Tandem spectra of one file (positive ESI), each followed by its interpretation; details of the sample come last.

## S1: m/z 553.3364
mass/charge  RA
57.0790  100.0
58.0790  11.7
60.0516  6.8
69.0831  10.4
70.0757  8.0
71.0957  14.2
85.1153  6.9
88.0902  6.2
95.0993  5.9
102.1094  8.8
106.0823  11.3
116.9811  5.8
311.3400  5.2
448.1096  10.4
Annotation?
Tentative composition C28H50NaO9+. This ion alone may not settle the call. Some main peaks are unassigned, so the spectrum may be mixed. RT 149 s.

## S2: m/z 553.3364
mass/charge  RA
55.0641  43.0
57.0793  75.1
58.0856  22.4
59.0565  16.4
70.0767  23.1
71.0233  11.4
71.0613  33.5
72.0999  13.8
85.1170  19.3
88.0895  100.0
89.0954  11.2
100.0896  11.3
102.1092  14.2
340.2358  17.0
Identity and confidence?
Tentative composition C28H50NaO9+. This ion alone may not settle the call. Some main peaks are unassigned, so the spectrum may be mixed. RT 149 s.

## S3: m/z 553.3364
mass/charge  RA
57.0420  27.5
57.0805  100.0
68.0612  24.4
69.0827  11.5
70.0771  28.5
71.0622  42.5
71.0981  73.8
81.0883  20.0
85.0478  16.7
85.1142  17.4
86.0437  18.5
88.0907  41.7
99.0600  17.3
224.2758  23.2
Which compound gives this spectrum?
Tentative composition C28H50NaO9+. This ion alone may not settle the call. Some main peaks are unassigned, so the spectrum may be mixed. RT 150 s.

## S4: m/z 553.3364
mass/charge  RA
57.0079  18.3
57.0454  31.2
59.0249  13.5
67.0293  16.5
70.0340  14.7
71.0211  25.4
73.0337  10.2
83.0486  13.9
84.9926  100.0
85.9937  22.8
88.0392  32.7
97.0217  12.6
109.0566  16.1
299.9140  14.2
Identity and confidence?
Tentative composition C28H50NaO9+. This ion alone may not settle the call. Some main peaks are unassigned, so the spectrum may be mixed. RT 151 s.

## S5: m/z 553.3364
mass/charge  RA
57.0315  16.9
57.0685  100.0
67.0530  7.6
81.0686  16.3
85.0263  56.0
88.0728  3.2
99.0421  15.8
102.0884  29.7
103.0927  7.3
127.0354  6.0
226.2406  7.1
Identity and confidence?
Tentative composition C28H50NaO9+. This ion alone may not settle the call. RT 151 s.
Peak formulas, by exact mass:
  127.0354 = C4H8NaO3+
  85.0263 = C2H6NaO2+
  57.0685 = C4H9+

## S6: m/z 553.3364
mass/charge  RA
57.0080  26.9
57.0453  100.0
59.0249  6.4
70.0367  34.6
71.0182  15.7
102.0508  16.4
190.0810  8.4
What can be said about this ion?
Tentative composition C28H50NaO9+. This ion alone may not settle the call. Some main peaks are unassigned, so the spectrum may be mixed. RT 152 s.

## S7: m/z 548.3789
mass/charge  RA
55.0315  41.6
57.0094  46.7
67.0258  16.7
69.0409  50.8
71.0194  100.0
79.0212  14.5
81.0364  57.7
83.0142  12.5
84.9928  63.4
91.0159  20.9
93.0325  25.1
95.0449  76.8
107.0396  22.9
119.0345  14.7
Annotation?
Tentative composition C28H54NO9+. A better scan would help confirm this. Some main peaks are unassigned, so the spectrum may be mixed. RT 152 s.

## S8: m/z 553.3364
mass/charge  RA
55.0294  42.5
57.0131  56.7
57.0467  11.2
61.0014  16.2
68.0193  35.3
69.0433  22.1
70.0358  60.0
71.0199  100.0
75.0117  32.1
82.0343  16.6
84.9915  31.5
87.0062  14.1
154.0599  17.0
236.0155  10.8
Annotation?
Tentative composition C28H50NaO9+. This ion alone may not settle the call. Some main peaks are unassigned, so the spectrum may be mixed. RT 152 s.

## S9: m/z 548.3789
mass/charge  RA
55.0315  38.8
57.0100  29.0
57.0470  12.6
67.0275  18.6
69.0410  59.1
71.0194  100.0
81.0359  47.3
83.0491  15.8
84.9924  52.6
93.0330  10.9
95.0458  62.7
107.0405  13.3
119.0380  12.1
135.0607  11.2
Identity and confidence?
Tentative composition C28H54NO9+. A better scan would help confirm this. Some main peaks are unassigned, so the spectrum may be mixed. RT 152 s.

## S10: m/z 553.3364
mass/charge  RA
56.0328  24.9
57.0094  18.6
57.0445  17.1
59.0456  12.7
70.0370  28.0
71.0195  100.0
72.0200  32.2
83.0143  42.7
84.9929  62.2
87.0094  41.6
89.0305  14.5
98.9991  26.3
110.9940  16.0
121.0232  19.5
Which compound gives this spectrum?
Tentative composition C28H50NaO9+. This ion alone may not settle the call. Some main peaks are unassigned, so the spectrum may be mixed. RT 153 s.

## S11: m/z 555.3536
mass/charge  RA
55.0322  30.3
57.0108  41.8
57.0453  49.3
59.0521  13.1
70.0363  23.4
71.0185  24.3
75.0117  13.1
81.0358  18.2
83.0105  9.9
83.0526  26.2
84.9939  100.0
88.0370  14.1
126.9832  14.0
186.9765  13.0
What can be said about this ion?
Tentative composition C28H52NaO9+. This ion alone may not settle the call. Some main peaks are unassigned, so the spectrum may be mixed. RT 153 s.

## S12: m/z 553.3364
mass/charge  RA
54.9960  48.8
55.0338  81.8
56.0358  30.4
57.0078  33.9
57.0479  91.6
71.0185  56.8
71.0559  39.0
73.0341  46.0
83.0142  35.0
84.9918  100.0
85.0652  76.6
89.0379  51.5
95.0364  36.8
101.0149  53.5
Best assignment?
Tentative composition C28H50NaO9+. This ion alone may not settle the call. Some main peaks are unassigned, so the spectrum may be mixed. RT 153 s.

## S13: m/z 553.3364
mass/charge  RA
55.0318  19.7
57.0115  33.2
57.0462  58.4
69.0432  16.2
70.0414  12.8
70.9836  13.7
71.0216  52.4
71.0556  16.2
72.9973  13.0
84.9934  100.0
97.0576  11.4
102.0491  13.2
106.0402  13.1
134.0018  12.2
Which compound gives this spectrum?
Tentative composition C28H50NaO9+. This ion alone may not settle the call. Some main peaks are unassigned, so the spectrum may be mixed. RT 154 s.

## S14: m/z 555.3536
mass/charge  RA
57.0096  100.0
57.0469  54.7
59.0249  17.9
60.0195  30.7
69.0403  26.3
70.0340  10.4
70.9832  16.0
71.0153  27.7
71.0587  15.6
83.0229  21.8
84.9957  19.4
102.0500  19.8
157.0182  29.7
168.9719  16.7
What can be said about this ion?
Tentative composition C28H52NaO9+. This ion alone may not settle the call. Some main peaks are unassigned, so the spectrum may be mixed. RT 154 s.

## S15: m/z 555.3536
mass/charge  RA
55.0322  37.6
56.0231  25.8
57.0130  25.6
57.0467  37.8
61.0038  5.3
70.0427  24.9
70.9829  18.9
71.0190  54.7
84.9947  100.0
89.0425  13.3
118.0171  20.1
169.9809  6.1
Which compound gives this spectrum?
Tentative composition C28H52NaO9+. This ion alone may not settle the call. Some main peaks are unassigned, so the spectrum may be mixed. RT 155 s.

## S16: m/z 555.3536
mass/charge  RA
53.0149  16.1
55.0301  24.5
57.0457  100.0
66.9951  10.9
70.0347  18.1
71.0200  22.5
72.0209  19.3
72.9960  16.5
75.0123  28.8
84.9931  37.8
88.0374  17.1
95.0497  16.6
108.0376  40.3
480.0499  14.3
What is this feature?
Ion formula C28H52NaO9+; adduct and structure open. This ion alone may not settle the call. Some main peaks are unassigned, so the spectrum may be mixed. RT 156 s.

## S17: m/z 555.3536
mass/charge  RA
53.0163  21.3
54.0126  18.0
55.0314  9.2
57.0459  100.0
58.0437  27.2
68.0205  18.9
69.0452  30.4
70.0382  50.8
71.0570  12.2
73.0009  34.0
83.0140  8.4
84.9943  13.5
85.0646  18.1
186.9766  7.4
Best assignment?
Ion formula C28H52NaO9+; adduct and structure open. This ion alone may not settle the call. Some main peaks are unassigned, so the spectrum may be mixed. RT 156 s.

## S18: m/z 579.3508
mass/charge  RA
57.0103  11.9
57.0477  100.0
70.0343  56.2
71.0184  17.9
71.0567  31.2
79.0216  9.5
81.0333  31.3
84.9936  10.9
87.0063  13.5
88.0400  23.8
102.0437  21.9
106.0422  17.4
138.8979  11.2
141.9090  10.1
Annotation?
Tentative composition C32H51O9+. A better scan would help confirm this. Some main peaks are unassigned, so the spectrum may be mixed. RT 157 s.

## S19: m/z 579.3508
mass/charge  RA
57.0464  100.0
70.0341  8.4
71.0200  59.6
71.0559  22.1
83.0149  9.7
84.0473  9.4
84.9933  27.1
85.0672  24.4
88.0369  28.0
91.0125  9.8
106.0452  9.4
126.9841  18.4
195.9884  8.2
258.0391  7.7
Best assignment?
Tentative composition C32H51O9+. A better scan would help confirm this. Some main peaks are unassigned, so the spectrum may be mixed. RT 157 s.

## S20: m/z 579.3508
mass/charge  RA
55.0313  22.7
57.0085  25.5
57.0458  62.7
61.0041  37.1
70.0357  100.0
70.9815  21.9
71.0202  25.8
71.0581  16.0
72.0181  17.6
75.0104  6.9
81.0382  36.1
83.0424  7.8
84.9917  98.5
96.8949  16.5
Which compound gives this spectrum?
Tentative composition C32H51O9+. A better scan would help confirm this. Some main peaks are unassigned, so the spectrum may be mixed. RT 157 s.

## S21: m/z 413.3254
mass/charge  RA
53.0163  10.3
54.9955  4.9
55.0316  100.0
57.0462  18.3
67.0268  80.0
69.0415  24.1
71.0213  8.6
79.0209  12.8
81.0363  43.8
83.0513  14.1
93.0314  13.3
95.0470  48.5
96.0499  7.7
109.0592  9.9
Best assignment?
Tentative composition C24H45O5+. A better scan would help confirm this. Some main peaks are unassigned, so the spectrum may be mixed. RT 157 s.

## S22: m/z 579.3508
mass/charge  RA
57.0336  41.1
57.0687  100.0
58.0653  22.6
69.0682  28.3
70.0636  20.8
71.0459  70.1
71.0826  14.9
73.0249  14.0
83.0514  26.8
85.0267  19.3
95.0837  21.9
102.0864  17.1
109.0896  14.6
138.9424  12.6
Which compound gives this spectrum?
Small ions: 70.0636 C4H8N+, 69.0682 C5H9+, 58.0653 C3H8N+, 57.0687 C4H9+, 57.0336 C3H5O+. Possible markers: 70.0636 (proline immonium). No formula scored well. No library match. RT 158 s.

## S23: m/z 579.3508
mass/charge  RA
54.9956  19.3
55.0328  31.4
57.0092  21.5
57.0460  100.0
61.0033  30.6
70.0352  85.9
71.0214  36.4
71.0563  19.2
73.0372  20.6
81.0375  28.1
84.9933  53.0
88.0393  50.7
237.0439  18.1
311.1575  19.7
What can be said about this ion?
Tentative composition C32H51O9+. A better scan would help confirm this. Some main peaks are unassigned, so the spectrum may be mixed. RT 158 s.

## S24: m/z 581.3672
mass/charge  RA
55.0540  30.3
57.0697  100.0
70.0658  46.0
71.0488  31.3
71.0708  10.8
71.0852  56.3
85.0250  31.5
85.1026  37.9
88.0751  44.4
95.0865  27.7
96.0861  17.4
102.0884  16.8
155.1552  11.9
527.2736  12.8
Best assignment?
Small ions: 155.1552 C9H19N2+, 95.0865 C7H11+, 88.0751 C4H10NO+, 71.0852 C5H11+, 70.0658 C4H8N+, 57.0697 C4H9+, 55.0540 C4H7+. Possible markers: 70.0658 (proline immonium). No formula scored well. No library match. RT 158 s.

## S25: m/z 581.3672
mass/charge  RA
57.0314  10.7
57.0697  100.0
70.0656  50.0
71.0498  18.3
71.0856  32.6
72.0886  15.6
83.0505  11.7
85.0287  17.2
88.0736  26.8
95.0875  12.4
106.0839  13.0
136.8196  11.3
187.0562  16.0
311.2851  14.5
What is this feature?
Small ions: 85.0287 C4H5O2+, 83.0505 C5H7O+, 71.0856 C5H11+, 70.0656 C4H8N+, 57.0697 C4H9+. Possible markers: 70.0656 (proline immonium). No formula scored well. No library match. RT 159 s.

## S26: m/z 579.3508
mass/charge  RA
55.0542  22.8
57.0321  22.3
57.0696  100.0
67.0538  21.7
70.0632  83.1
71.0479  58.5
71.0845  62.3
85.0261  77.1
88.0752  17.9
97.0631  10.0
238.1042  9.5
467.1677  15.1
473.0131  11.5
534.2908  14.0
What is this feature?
Losses from the precursor: C2H7N to 534.2908. Small ions: 88.0752 C4H10NO+, 71.0845 C5H11+, 57.0696 C4H9+, 57.0321 C3H5O+, 55.0542 C4H7+. No formula scored well. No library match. RT 159 s.

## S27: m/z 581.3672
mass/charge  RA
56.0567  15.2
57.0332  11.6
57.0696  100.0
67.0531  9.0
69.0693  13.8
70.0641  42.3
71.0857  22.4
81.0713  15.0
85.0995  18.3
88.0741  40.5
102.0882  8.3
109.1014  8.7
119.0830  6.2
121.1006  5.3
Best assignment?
Small ions: 109.1014 C8H13+, 88.0741 C4H10NO+, 85.0995 C6H13+, 81.0713 C6H9+, 71.0857 C5H11+, 70.0641 C4H8N+, 69.0693 C5H9+, 57.0696 C4H9+, 57.0332 C3H5O+. Possible markers: 70.0641 (proline immonium). No formula scored well. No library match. RT 159 s.

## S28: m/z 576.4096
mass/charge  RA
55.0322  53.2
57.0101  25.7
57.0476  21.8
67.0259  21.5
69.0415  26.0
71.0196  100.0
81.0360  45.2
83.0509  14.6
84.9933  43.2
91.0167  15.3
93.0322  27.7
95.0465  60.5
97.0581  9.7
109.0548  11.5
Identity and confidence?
Tentative composition C30H58NO9+. A better scan would help confirm this. Some main peaks are unassigned, so the spectrum may be mixed. RT 160 s.

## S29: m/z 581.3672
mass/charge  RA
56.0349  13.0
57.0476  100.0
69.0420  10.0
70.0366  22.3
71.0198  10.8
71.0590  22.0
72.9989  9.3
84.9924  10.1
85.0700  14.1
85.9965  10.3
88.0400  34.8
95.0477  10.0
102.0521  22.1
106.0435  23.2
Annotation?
Tentative composition C30H54NaO9+. This ion alone may not settle the call. Some main peaks are unassigned, so the spectrum may be mixed. RT 160 s.

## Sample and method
Source: Antarctic bacteria
Acquired on: Agilent QTOF
Study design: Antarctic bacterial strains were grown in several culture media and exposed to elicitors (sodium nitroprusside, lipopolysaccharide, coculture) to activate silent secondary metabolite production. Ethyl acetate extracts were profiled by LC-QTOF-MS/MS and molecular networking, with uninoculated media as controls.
Sample metadata: treatment: lipopolysaccharide (LPS)
Study: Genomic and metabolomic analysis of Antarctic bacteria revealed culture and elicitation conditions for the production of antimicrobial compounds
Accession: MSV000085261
